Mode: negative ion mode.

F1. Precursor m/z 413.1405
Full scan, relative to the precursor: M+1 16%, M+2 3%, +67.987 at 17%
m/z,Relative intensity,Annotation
345.153,100,
346.156,28,
115.041,5,C5H7O3-
85.029,5,C4H5O2-
170.026,5,
-> Ion formula probably C17H26NaO10-. Another ion of the same compound would help confirm this. Observed at 5.3 min. Collision energy 15.

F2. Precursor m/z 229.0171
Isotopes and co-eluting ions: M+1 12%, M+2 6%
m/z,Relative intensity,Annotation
149.060,100,C9H9O2- (SO3 lost)
150.063,22,
153.057,8,
185.119,7,
166.869,7,
208.865,5,
159.013,4,C6H7O3S- (C3H2O2 lost)
-> Ion C9H9O5S-, likely [M-H]- of C9H10O5S; structure open. This scan alone may not settle the call. Observed at 5.4 min. Collision energy 15.
Structure candidates for C9H10O5S [M-H]-, most likely first: [2-hydroxy-5-(prop-2-en-1-yl)phenyl]oxidanesulfonic acid, C=CCc1ccc(O)c(OS(=O)(=O)O)c1, p=13% | 4-allylpyrocatechol sulfate, C=CCc1ccc(OS(=O)(=O)O)c(O)c1, p=6% | something else, p=81%

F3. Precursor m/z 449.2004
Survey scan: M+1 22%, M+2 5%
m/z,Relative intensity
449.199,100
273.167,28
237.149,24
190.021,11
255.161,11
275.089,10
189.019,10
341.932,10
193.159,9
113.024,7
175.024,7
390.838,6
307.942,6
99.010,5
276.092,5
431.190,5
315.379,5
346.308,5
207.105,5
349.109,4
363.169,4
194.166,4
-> Losses from the precursor: H2O to 431.190, C6H8O6 to 273.167. Observed at 5.8 min. Collision energy 15.

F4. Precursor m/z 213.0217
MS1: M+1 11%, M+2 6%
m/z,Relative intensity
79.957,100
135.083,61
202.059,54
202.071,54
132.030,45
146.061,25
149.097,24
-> Composition C9H9O4S-; not identified further. This scan alone may not settle the call. Some main peaks are unassigned, so the spectrum may be mixed. Observed at 6.1 min. Collision energy 15.

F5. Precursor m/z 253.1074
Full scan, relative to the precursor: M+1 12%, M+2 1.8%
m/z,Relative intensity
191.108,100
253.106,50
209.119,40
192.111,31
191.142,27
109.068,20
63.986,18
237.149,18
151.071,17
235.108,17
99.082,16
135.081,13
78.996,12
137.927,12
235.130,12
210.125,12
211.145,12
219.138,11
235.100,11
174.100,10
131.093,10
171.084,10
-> Ion formula probably C13H17O5-. Observed at 6.8 min. Collision energy 15.

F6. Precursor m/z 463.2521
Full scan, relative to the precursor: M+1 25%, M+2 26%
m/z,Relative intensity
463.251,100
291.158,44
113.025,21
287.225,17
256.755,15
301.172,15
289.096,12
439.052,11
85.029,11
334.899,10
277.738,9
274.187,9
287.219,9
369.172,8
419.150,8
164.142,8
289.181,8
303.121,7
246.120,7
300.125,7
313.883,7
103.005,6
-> Losses from the precursor: C6H8O6 to 287.219. Observed at 7.3 min. Collision energy 15.

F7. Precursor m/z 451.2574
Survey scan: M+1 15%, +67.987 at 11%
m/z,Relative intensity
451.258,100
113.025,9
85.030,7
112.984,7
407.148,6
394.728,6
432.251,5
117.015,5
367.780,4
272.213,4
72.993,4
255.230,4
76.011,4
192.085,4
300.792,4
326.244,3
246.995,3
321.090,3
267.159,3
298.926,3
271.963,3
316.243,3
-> Unknown. Observed at 8.5 min. Collision energy 15.

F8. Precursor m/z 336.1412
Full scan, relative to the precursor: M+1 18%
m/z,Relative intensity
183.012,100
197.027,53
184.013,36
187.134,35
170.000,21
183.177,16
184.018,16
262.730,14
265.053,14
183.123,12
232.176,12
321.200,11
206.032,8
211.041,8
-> Candidate ion formulas, none certain: C14H27NO4PS- (score 0.23, explains 79%). Observed at 8.7 min. Collision energy 15.

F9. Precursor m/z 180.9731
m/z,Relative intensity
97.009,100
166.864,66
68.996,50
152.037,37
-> Ion formula probably C3HF3NaO4-. Another ion of the same compound would help confirm this. Some main peaks are unassigned, so the spectrum may be mixed. The spectrum may be mixed. Observed at 9.1 min. Collision energy 15.

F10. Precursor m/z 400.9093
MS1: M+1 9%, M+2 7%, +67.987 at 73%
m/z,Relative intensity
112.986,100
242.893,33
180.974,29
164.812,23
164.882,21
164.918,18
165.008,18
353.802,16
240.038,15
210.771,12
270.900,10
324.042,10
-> Unassigned. Observed at 11.9 min. Collision energy 15.

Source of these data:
Acquired on: Waters SYNAPT G2-S
